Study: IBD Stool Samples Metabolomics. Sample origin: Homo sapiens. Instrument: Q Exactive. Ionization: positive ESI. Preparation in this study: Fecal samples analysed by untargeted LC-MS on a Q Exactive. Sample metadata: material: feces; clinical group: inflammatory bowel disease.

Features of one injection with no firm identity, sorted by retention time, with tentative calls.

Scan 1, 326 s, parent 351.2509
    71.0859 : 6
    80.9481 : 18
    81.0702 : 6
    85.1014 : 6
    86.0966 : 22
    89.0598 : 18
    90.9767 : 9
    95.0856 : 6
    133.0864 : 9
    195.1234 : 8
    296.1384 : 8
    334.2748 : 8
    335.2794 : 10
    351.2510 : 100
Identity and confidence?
Low-mass fragments fit 133.0864 C6H13O3+, 95.0856 C7H11+, 89.0598 C4H9O2+, 86.0966 C5H12N+, 85.1014 C6H13+, 81.0702 C6H9+, 71.0859 C5H11+. Commonly read as 133.0864 (polyethylene glycol unit), 89.0598 (polyethylene glycol unit), 86.0966 (leucine or isoleucine immonium), though other structures fit.

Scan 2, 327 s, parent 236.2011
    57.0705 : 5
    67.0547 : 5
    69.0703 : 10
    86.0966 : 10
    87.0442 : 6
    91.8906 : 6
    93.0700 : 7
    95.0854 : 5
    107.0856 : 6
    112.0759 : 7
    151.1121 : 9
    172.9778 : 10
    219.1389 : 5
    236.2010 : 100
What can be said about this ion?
Best ion formula, uncertain: C15H26NO+.
Assigned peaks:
  236.2010: C15H26NO+ (precursor)
  151.1121: C10H15O+
  112.0759: C6H10NO+
  107.0856: C8H11+
  95.0854: C7H11+
  93.0700: C7H9+
  86.0966: C5H12N+
  69.0703: C5H9+
  67.0547: C5H7+
  57.0705: C4H9+

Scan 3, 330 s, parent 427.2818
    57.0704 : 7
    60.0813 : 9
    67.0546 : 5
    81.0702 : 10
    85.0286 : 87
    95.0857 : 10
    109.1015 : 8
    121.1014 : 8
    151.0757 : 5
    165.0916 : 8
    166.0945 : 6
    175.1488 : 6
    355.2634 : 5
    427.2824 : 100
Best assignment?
Likely methyl (3alpha)-3-hydroxy-12-oxocholan-24-oate, COC(=O)CCC(C)C1CCC2C3CCC4CC(O)CCC4(C)C3CC(=O)C12C or a close isomer (C25H40O4, [M+Na]+). Likely class: Steroids and steroid derivatives. This ion alone may not settle the call.
Assigned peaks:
  427.2824: C25H40NaO4+ (precursor)
  355.2634: C24H35O2+
  175.1488: C13H19+
  165.0916: C10H13O2+
  151.0757: C9H11O2+
  121.1014: C9H13+
  109.1015: C8H13+
  95.0857: C7H11+
  85.0286: C4H5O2+
  81.0702: C6H9+
  67.0546: C5H7+
  57.0704: C4H9+

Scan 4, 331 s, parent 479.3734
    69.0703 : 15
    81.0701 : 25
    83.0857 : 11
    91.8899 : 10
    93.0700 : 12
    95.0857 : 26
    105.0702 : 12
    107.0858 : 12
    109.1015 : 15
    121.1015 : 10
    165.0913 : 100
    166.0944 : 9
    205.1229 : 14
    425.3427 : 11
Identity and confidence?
[M+H]+ of C29H50O5; a weak lead is Cc1c(C)c2c(c(C)c1O)CCC(C)(CCCC(C)CCCC(C)(O)CCC(O)C(C)(C)O)O2 or something close to it.
Assigned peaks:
  425.3427: C29H45O2+
  205.1229: C13H17O2+
  165.0913: C10H13O2+
  121.1015: C9H13+
  109.1015: C8H13+
  107.0858: C8H11+
  105.0702: C8H9+
  95.0857: C7H11+
  93.0700: C7H9+
  83.0857: C6H11+
  81.0701: C6H9+
  69.0703: C5H9+
Candidates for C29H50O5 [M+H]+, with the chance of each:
  Cc1c(C)c2c(c(C)c1O)CCC(C)(CCCC(C)CCCC(C)(O)CCC(O)C(C)(C)O)O2 0.11
  CCC(O)C(O)CCC(C)(O)CCCC(C)CCCC1(C)CCc2c(C)c(O)c(C)c(C)c2O1 0.06
  Cc1c(C)c2c(c(C)c1O)CCC(C)(CCCC(CO)CCCC(CO)CCCC(C)CO)O2 0.04
  other 0.79

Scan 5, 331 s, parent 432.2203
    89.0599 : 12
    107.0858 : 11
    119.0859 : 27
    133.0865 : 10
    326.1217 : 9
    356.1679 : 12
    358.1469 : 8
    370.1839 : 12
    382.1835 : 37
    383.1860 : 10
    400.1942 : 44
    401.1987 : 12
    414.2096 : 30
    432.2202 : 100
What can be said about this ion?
Precursor loses H2O to 414.2096, CH4O to 400.1942. Low-mass fragments fit 133.0865 C6H13O3+, 119.0859 C9H11+, 107.0858 C8H11+, 89.0599 C4H9O2+. Commonly read as 133.0865 (polyethylene glycol unit), 89.0599 (polyethylene glycol unit), though other structures fit.

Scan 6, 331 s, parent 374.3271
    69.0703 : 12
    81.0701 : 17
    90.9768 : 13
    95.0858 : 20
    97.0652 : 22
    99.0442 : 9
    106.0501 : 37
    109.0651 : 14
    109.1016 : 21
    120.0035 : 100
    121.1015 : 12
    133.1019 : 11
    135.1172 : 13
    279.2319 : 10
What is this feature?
The ion is C21H44NO4+. This scan alone may not settle the call.
Assigned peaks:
  279.2319: C18H31O2+
  135.1172: C10H15+
  133.1019: C10H13+
  121.1015: C9H13+
  109.1016: C8H13+
  109.0651: C7H9O+
  99.0442: C5H7O2+
  97.0652: C6H9O+
  95.0858: C7H11+
  81.0701: C6H9+
  69.0703: C5H9+

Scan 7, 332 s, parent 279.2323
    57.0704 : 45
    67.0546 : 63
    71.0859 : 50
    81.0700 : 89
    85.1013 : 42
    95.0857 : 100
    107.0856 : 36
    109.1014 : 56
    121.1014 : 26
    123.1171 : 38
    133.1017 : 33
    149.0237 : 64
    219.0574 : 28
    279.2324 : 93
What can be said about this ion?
A weak lead: FA 18:2;O, C18H32O3, [M+H-H2O]+.
Assigned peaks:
  279.2324: C18H31O2+ (precursor)
  133.1017: C10H13+
  123.1171: C9H15+
  121.1014: C9H13+
  109.1014: C8H13+
  107.0856: C8H11+
  95.0857: C7H11+
  85.1013: C6H13+
  81.0700: C6H9+
  71.0859: C5H11+
  67.0546: C5H7+
  57.0704: C4H9+

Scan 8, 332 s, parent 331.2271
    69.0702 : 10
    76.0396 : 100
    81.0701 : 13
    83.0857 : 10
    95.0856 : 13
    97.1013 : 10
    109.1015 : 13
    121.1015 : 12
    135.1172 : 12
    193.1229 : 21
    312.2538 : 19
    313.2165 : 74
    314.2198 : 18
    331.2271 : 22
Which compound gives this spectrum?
The ion is C21H31O3+.
Assigned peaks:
  331.2271: C21H31O3+ (precursor)
  313.2165: C21H29O2+
  193.1229: C12H17O2+
  135.1172: C10H15+
  121.1015: C9H13+
  109.1015: C8H13+
  97.1013: C7H13+
  95.0856: C7H11+
  83.0857: C6H11+
  81.0701: C6H9+
  69.0702: C5H9+

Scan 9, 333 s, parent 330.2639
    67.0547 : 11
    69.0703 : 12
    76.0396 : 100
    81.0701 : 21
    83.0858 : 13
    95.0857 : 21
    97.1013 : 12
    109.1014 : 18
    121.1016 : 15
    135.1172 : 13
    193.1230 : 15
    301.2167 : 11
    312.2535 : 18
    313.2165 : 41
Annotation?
[M+H]+ of C18H35NO4; a weak lead is 3-hydroxyhexadecanoyl glycine, CCCCCCCCCCCCCC(O)CC(=O)NCC(=O)O or something close to it. Likely class: Carboxylic acids and derivatives.
Assigned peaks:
  312.2535: C18H34NO3+
  135.1172: C10H15+
  121.1016: C9H13+
  109.1014: C8H13+
  97.1013: C7H13+
  95.0857: C7H11+
  83.0858: C6H11+
  81.0701: C6H9+
  76.0396: C2H6NO2+
  69.0703: C5H9+
  67.0547: C5H7+
Candidates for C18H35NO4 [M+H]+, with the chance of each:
  3-hydroxyhexadecanoyl glycine, CCCCCCCCCCCCCC(O)CC(=O)NCC(=O)O 0.60
  CCCCCCCCCC(O)CCCCCC(=O)NCC(=O)O (in silico) 0.03
  other 0.37

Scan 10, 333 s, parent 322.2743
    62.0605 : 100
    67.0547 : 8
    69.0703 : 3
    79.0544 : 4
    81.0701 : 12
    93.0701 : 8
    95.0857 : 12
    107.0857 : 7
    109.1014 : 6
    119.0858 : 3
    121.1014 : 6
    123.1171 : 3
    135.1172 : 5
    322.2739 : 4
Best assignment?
A weak lead: NAE 18:3, C20H35NO2, [M+H]+.
Assigned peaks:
  322.2739: C20H36NO2+ (precursor)
  135.1172: C10H15+
  121.1014: C9H13+
  109.1014: C8H13+
  107.0857: C8H11+
  95.0857: C7H11+
  93.0701: C7H9+
  81.0701: C6H9+
  67.0547: C5H7+
  62.0605: C2H8NO+

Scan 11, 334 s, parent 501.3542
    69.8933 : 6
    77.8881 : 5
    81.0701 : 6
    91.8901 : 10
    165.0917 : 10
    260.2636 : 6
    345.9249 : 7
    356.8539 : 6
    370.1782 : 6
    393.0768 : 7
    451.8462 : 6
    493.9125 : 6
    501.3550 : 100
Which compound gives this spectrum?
Best ion formula, uncertain: C29H50NaO5+. This ion alone may not settle the call.

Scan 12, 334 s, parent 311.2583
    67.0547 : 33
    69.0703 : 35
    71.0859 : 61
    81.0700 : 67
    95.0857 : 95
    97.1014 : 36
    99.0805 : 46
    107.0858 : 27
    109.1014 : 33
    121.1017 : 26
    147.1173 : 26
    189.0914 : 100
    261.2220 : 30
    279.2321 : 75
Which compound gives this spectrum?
The ion is C19H35O3+.
Assigned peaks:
  279.2321: C18H31O2+
  261.2220: C18H29O+
  147.1173: C11H15+
  121.1017: C9H13+
  109.1014: C8H13+
  107.0858: C8H11+
  99.0805: C6H11O+
  97.1014: C7H13+
  95.0857: C7H11+
  81.0700: C6H9+
  71.0859: C5H11+
  69.0703: C5H9+
  67.0547: C5H7+

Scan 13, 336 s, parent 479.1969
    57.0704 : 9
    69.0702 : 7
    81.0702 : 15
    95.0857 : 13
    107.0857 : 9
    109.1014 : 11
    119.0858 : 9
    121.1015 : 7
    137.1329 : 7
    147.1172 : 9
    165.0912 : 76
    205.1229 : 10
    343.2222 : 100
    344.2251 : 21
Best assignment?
Low-mass fragments fit 147.1172 C11H15+, 137.1329 C10H17+, 121.1015 C9H13+, 119.0858 C9H11+, 109.1014 C8H13+, 107.0857 C8H11+, 95.0857 C7H11+, 81.0702 C6H9+, 69.0702 C5H9+, 57.0704 C4H9+.

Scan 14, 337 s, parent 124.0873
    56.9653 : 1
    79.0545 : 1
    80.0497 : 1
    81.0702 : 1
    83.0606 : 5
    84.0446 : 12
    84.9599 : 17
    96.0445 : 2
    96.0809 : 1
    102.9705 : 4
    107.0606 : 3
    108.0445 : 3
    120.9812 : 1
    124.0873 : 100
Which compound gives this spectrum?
Best ion formula, uncertain: C6H10N3+. The call may need more than this one scan.

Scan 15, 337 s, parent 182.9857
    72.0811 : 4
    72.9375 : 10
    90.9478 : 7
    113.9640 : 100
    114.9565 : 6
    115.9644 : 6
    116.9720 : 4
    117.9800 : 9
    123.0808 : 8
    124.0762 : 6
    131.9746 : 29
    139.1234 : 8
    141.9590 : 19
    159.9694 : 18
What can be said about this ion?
Likely inorganic or metal-containing ion.

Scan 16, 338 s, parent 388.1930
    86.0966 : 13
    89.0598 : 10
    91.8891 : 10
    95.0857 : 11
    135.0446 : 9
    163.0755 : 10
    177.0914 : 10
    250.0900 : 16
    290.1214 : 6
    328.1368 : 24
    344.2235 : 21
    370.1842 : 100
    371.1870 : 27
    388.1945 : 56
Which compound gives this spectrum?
Low-mass fragments fit 95.0857 C7H11+, 89.0598 C4H9O2+, 86.0966 C5H12N+. Ranked ion formulas (unconfirmed): C22H30NO3S+ (82% of fragment height).

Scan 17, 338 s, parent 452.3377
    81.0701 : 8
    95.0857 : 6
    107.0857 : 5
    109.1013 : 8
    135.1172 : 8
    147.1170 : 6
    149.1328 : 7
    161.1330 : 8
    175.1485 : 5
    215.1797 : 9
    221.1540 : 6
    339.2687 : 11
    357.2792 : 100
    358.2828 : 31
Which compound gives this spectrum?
[M+NH4]+ of C26H42O5; a weak lead is CC(=O)OC1CCC2(C)C(CCC3C2CC(O)C2(C)C(C(C)CCC(=O)O)CCC32)C1 or something close to it.
Assigned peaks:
  357.2792: C24H37O2+
  339.2687: C24H35O+
  221.1540: C14H21O2+
  215.1797: C16H23+
  175.1485: C13H19+
  161.1330: C12H17+
  149.1328: C11H17+
  147.1170: C11H15+
  135.1172: C10H15+
  109.1013: C8H13+
  107.0857: C8H11+
  95.0857: C7H11+
  81.0701: C6H9+
Candidates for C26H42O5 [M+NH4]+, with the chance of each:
  CC(=O)OC1CC2CC(O)CCC2(C)C2CCC3(C)C(C(C)CCC(=O)O)CCC3C12 0.11
  CC(=O)OC1CCC2(C)C(CCC3C2CC(O)C2(C)C(C(C)CCC(=O)O)CCC32)C1 0.10
  CC(=O)OC1CCC2(C)C(C1)CC(O)C1C2CCC2(C)C(C(C)CCC(=O)O)CCC12 0.09
  CC(=O)OC1CC2C(CCC3CC(O)CCC32C)C2CCC(C(C)CCC(=O)O)C12C 0.05
  other 0.65

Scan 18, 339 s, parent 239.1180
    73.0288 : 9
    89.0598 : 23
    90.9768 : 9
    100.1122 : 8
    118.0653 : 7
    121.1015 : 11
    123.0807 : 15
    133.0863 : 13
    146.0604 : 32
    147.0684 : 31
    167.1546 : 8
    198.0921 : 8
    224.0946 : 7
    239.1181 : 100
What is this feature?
Ion C15H15N2O+, likely [M+H]+ of C15H14N2O; structure open. This scan alone may not settle the call.
Assigned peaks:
  239.1181: C15H15N2O+ (precursor)
  224.0946: C14H12N2O+•
  198.0921: C13H12NO+
  147.0684: C9H9NO+•
  146.0604: C9H8NO+
  123.0807: C8H11O+
  118.0653: C8H8N+

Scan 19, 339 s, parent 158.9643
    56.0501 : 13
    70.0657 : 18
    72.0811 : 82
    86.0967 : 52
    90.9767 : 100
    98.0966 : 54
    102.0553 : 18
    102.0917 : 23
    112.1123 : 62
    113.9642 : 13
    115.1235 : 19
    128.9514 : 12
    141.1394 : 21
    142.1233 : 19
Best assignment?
Unknown.

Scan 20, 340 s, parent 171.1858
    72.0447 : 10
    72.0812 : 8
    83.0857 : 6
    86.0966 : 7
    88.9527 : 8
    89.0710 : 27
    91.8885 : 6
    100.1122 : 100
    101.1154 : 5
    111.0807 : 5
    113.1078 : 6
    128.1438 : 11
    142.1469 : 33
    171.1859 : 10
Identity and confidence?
Ion C10H23N2+, likely [M+H]+ of C10H22N2; structure open.
Assigned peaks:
  171.1859: C10H23N2+ (precursor)
  128.1438: C8H18N+
  113.1078: C6H13N2+
  100.1122: C6H14N+
  86.0966: C5H12N+
  83.0857: C6H11+
  72.0812: C4H10N+
Candidates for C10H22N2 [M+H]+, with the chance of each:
  N,N,N',N'-tetraethylethene-1,2-diamine, CCN(C=CN(CC)CC)CC 0.17
  other 0.83

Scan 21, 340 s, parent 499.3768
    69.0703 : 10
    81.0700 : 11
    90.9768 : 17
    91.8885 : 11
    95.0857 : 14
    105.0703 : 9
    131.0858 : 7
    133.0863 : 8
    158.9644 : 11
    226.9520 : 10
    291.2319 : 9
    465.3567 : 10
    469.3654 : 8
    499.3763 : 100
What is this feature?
Best ion formula, uncertain: C30H52NaO4+.

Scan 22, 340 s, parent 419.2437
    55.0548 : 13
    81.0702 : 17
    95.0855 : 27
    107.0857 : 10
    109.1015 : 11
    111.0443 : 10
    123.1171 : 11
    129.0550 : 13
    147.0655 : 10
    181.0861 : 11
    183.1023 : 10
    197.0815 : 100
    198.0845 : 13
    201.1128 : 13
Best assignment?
Best ion formula, uncertain: C24H35O6+.
Assigned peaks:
  201.1128: C10H17O4+
  197.0815: C10H13O4+
  183.1023: C10H15O3+
  181.0861: C10H13O3+
  147.0655: C6H11O4+
  129.0550: C6H9O3+
  123.1171: C9H15+
  111.0443: C6H7O2+
  109.1015: C8H13+
  107.0857: C8H11+
  95.0855: C7H11+
  81.0702: C6H9+
  55.0548: C4H7+

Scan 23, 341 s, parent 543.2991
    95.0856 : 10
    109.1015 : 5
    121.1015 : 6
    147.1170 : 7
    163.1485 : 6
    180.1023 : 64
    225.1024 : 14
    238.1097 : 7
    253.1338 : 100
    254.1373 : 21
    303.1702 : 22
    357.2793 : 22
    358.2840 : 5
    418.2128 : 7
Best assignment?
Low-mass fragments fit 163.1485 C12H19+, 147.1170 C11H15+, 121.1015 C9H13+, 95.0856 C7H11+.

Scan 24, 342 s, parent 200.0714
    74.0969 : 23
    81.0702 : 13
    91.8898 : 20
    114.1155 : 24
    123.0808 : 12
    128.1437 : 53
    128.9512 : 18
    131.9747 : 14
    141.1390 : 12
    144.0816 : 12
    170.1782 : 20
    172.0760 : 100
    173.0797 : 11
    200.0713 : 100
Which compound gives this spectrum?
Precursor loses CO to 172.0760. Low-mass fragments fit 144.0816 C10H10N+, 123.0808 C8H11O+.

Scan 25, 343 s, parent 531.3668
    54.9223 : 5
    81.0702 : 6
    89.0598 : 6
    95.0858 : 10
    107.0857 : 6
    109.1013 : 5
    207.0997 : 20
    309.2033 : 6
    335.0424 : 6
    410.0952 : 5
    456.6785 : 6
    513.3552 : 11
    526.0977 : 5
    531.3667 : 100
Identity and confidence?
Best ion formula, uncertain: C30H52NaO6+.
Assigned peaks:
  531.3667: C30H52NaO6+ (precursor)
  513.3552: C30H50NaO5+
  309.2033: C16H30NaO4+
  207.0997: C10H16NaO3+
  109.1013: C8H13+
  107.0857: C8H11+
  95.0858: C7H11+
  81.0702: C6H9+
Candidates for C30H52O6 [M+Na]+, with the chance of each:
  2alpha,3beta,12alpha,21,24(R),25-Hexahydroxylanost-8-ene, CC(C)(O)C(O)CCC(CO)C1CCC2(C)C3=C(CC(O)C12C)C1(C)CC(O)C(O)C(C)(C)C1CC3 0.31
  other 0.69

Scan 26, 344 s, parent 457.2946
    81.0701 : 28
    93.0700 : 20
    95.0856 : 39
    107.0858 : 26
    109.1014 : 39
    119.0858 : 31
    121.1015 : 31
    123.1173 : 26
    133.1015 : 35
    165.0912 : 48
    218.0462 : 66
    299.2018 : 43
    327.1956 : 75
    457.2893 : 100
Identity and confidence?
Low-mass fragments fit 133.1015 C10H13+, 123.1173 C9H15+, 121.1015 C9H13+, 119.0858 C9H11+, 109.1014 C8H13+, 107.0858 C8H11+, 95.0856 C7H11+, 93.0700 C7H9+, 81.0701 C6H9+.

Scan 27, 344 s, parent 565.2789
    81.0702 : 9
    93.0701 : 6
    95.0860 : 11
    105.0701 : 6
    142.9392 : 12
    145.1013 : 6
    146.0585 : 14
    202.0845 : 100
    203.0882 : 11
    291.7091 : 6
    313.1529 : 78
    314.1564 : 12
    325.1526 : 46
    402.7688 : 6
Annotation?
Low-mass fragments fit 145.1013 C11H13+, 105.0701 C8H9+, 95.0860 C7H11+, 93.0701 C7H9+, 81.0702 C6H9+.

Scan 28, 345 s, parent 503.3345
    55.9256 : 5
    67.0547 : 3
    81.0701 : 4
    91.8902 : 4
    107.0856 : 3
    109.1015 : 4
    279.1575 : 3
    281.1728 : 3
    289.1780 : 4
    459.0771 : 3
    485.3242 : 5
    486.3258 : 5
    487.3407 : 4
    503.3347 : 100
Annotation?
Best ion formula, uncertain: C28H48NaO6+.
Assigned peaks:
  503.3347: C28H48NaO6+ (precursor)
  485.3242: C28H46NaO5+
  289.1780: C16H26NaO3+
  281.1728: C14H26NaO4+
  279.1575: C14H24NaO4+
  109.1015: C8H13+
  107.0856: C8H11+
  81.0701: C6H9+
  67.0547: C5H7+

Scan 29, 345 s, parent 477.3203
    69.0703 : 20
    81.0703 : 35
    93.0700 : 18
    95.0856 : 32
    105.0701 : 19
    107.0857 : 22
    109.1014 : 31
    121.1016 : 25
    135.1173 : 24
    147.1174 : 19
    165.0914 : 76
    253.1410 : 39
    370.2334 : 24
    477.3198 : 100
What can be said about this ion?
Low-mass fragments fit 147.1174 C11H15+, 135.1173 C10H15+, 121.1016 C9H13+, 109.1014 C8H13+, 107.0857 C8H11+, 105.0701 C8H9+, 95.0856 C7H11+, 93.0700 C7H9+, 81.0703 C6H9+, 69.0703 C5H9+. Ranked ion formulas (unconfirmed): C26H46NaO6+ (100% of fragment height).
